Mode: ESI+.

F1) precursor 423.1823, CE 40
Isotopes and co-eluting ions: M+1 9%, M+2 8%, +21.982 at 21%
s (above 20% of base peak): 212.0948 [C7H18NO4S+] | m (5-20%): 90.0911 [C4H12NO+] 123.0111 [C3H7O3S+] 212.0722 304.2915 423.1840 [C14H35N2O8S2+ precursor] | w (below 5%): 72.0808 91.9096 168.0688 212.1177 227.1782
Annotation?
Ion formula probably C14H35N2O8S2+. Estimated probability 0.82. Observed at 489 s.

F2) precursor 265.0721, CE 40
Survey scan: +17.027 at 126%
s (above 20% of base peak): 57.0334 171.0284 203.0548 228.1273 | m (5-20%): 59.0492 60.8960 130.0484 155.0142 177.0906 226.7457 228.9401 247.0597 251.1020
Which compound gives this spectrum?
By mass alone: 59.0492 C3H7O+, 57.0334 C3H5O+. Formula: undetermined. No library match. Observed at 489 s.

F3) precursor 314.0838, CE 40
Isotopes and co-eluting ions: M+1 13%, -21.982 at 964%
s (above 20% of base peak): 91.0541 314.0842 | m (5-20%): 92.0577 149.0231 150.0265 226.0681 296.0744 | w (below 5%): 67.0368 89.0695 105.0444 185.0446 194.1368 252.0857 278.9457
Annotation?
By mass alone: 105.0444 C6H5N2+, 91.0541 C7H7+. Formula: undetermined. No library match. Observed at 483 s.

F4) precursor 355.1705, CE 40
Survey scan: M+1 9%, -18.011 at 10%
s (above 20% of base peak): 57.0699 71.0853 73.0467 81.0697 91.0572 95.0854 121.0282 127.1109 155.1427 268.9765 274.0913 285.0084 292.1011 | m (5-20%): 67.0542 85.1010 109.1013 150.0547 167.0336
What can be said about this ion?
By mass alone: 155.1427 C10H19O+, 109.1013 C8H13+, 95.0854 C7H11+, 85.1010 C6H13+, 81.0697 C6H9+, 71.0853 C5H11+, 67.0542 C5H7+, 57.0699 C4H9+. Formula: undetermined. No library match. Observed at 483 s.

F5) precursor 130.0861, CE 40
s (above 20% of base peak): 84.0442 [C4H6NO+] | m (5-20%): 57.0699 [C4H9+] 74.0962 [C4H12N+] 101.0691 | w (below 5%): 56.0497 84.0806 130.0861 [C6H12NO2+ precursor]
Identity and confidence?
C6H12NO2+; most likely C6H11NO2 as [M+H]+. No structure assigned. Class: Carboxylic acids and derivatives. Estimated probability 0.90. The spectrum may be mixed. Observed at 476 s.
Structure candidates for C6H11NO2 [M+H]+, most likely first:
Pipecolic acid, O=C(O)C1CCCCN1: 0.32
none of these: 0.68

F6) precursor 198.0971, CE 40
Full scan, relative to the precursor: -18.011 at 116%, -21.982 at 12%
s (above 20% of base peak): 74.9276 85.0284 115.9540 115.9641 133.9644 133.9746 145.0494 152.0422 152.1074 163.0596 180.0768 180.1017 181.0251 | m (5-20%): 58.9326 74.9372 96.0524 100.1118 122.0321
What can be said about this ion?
Ion formula C6H16NO6+; adduct and structure open. Another ion of the same compound would help confirm this. Some main peaks are unassigned, so the spectrum may be mixed. Observed at 488 s.

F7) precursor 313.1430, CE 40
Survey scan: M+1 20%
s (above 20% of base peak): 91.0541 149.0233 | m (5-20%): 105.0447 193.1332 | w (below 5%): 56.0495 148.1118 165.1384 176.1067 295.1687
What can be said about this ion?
By mass alone: 105.0447 C6H5N2+, 91.0541 C7H7+. Formula: undetermined. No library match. Observed at 489 s.

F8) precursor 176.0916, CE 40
s (above 20% of base peak): 70.0650 [C4H8N+] 74.0235 [C2H4NO2+] 87.0439 [C4H7O2+] 88.0391 [C3H6NO2+] 98.0599 [C5H8NO+] 112.0755 [C6H10NO+] 113.0789 116.0704 [C5H10NO2+] 117.0545 [C5H9O3+] 129.1042 134.0444 [C4H8NO4+] 140.0704 [C7H10NO2+] 176.0919 [C7H14NO4+ precursor] | m (5-20%): 71.0686 116.0343 [C4H6NO3+] 116.1072 130.0499 [C5H8NO3+] 158.0810 [C7H12NO3+]
What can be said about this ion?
C7H14NO4+; most likely C7H13NO4 as [M+H]+. No structure assigned. Class: Carboxylic acids and derivatives. Estimated probability 0.95. The spectrum may be mixed. Observed at 488 s.
Structure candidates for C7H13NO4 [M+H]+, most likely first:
Spermidic acid, O=C(O)CCCNCCC(=O)O: 0.36
none of these: 0.64

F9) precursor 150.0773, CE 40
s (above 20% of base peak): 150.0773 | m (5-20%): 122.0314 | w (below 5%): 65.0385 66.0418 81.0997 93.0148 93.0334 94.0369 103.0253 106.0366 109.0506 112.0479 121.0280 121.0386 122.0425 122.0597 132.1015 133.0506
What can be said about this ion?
C6H8N5+; most likely C6H7N5 as [M+H]+. No structure assigned. The spectrum may be mixed. Observed at 479 s.

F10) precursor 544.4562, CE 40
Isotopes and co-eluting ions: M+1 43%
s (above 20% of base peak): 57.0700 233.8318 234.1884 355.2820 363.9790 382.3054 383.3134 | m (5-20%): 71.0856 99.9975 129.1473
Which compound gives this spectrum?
Ion formula C31H62NO6+; adduct and structure open. A better scan would help confirm this. Observed at 481 s.

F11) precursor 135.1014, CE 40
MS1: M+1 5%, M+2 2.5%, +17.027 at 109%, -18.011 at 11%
s (above 20% of base peak): 59.0493 [C3H7O+] 73.0647 [C4H9O+] 107.0491 107.0860 | m (5-20%): 79.0540 89.0595 [C4H9O2+] 93.0700 130.1614
What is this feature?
C6H15O3+; most likely C6H14O3 as [M+H]+. No structure assigned. Class: Organooxygen compounds. A better scan would help confirm this. Estimated probability 0.92. Observed at 487 s.
Structure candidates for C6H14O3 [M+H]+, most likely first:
2-(2-Ethoxyethoxy)ethanol, CCOCCOCCO: 0.41
none of these: 0.59

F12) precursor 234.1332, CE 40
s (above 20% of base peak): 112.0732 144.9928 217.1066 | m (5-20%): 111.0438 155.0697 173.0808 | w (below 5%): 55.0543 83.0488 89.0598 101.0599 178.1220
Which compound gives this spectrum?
Ion formula C10H20NO5+; adduct and structure open. The spectrum may be mixed. Observed at 476 s.

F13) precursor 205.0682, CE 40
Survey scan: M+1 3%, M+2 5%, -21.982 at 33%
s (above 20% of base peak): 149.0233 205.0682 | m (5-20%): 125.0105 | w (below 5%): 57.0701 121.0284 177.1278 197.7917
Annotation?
Ion formula C6H14NaO6+; adduct and structure open. Another ion of the same compound would help confirm this. Observed at 484 s.

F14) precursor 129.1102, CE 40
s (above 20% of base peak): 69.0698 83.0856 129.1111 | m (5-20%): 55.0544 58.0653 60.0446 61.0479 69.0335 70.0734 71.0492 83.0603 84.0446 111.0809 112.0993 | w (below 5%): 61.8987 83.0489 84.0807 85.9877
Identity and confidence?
Ion formula C7H14NO+; adduct and structure open. What was isolated is the M+1 isotope of that ion. Estimated probability 0.98. The spectrum may be mixed. Observed at 486 s.

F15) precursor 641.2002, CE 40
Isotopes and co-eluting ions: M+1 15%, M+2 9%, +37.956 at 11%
s (above 20% of base peak): 314.0863 [C13H16NO8+] 332.0947 [C11H19NNaO9+] | m (5-20%): 166.9606 200.1971 304.2923
Which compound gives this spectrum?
[2M+Na]+ of C11H19NO9; best candidate, uncertain: N-acetylneuraminate, CC(=O)NC1C(O)CC(O)(C(=O)O)OC1C(O)C(O)CO. Class: Organooxygen compounds. Another ion of the same compound would help confirm this. Estimated probability 0.63. Observed at 483 s.

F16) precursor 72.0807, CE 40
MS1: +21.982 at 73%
s (above 20% of base peak): 72.0807 [C4H10N+ precursor] | m (5-20%): 55.0543 [C4H7+] 57.0573 | w (below 5%): 51.3674
Identity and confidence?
C4H10N+; most likely C4H9N as [M+H]+. No structure assigned. Estimated probability 0.92. Observed at 480 s.
Structure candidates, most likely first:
Pyrrolidine, C1CCNC1 as [M+H]+: 0.25
1-amino-2-methylpropan-2-ol, CC(C)(O)CN as [M+H-H2O]+: 0.05
none of these: 0.70

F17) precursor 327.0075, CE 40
s (above 20% of base peak): 57.0699 [C4H9+] 98.9840 127.1115 [C8H15O+] | m (5-20%): 174.9921 | w (below 5%): 62.9480 67.0546 80.1003 96.0653 109.1010 226.2151 233.0372 248.8684 251.0014 318.7394
Which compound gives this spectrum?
Ion formula probably C9H19Cl3O4P+. Estimated probability 0.62. The spectrum may be mixed. Observed at 482 s.

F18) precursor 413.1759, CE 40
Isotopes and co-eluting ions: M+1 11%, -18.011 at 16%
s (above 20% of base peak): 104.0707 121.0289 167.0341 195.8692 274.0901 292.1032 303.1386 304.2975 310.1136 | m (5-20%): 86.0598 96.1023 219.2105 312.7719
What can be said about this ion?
By mass alone: 104.0707 C4H10NO2+, 86.0598 C4H8NO+. Formula: undetermined. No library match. Observed at 491 s.

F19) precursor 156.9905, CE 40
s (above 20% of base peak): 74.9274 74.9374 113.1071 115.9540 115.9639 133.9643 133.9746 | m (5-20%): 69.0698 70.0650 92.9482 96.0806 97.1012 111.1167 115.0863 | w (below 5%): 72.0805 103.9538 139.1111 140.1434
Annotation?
Reads as inorganic or metal-containing ion. Estimated probability 0.80. The spectrum may be mixed. Observed at 481 s.

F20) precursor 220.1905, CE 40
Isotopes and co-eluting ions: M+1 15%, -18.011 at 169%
s (above 20% of base peak): 62.0600 [C2H8NO+] 85.0647 [C5H9O+] 123.1163 [C9H15+] 161.0958 205.1583 220.1918 [C11H26NO3+ precursor] | m (5-20%): 57.0700 [C4H9+] 67.0541 [C5H7+] 81.0446 81.0700 [C6H9+] 140.0340 154.0488 177.1273 202.9668 | w (below 5%): 83.0858 [C6H11+] 84.0441 [C4H6NO+] 122.0714 146.1161
What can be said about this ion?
Ion formula probably C11H26NO3+. Another ion of the same compound would help confirm this. Estimated probability 0.86. Observed at 478 s.

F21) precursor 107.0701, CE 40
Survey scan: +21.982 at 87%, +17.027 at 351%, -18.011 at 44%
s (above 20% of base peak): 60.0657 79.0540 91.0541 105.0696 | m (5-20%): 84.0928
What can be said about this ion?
Ion formula probably C4H11O3+. Some main peaks are unassigned, so the spectrum may be mixed. Observed at 478 s.

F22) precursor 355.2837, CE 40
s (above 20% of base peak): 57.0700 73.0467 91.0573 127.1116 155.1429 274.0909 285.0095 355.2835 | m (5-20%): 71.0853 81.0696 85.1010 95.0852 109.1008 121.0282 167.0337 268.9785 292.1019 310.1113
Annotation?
Ion formula probably C21H39O4+. May be an in-source fragment. The spectrum may be mixed. Observed at 484 s.

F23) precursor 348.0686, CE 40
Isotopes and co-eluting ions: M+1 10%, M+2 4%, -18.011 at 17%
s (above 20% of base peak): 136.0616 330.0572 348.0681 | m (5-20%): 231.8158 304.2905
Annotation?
Ion formula C11H19KNO9+; adduct and structure open. Another ion of the same compound would help confirm this. Observed at 490 s.

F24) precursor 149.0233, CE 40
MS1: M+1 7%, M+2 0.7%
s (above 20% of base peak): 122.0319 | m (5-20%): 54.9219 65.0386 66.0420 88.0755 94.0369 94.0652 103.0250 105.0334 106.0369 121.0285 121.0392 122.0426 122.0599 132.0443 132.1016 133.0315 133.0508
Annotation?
Ion formula probably C8H5O3+. Some main peaks are unassigned, so the spectrum may be mixed. Observed at 485 s.

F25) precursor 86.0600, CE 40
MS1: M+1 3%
s (above 20% of base peak): 86.0599 [C4H8NO+ precursor] | m (5-20%): 69.0334 [C4H5O+] | w (below 5%): 57.0336 [C3H5O+] 58.0651 [C3H8N+] 68.0494 [C4H6N+]
Best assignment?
[M+H]+ of C4H7NO; a weak lead is 2-Pyrrolidinone, OC1=NCCC1 or something close to it. Estimated probability 0.65. Observed at 486 s.
Structure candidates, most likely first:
2-Pyrrolidinone, OC1=NCCC1 as [M+H]+: 0.16
gamma-Aminobutyric acid, NCCCC(=O)O as [M+H-H2O]+: 0.05
none of these: 0.79

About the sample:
Acquired on: Thermo Q Exactive HF-X Orbitrap
Run type: pooled QC
Method: data-dependent MS/MS, positive mode
Sample: material: Brain; chromatography: HILIC; SeQuant ZIC- pHILIC (150 x 2.1mm,5um)
Data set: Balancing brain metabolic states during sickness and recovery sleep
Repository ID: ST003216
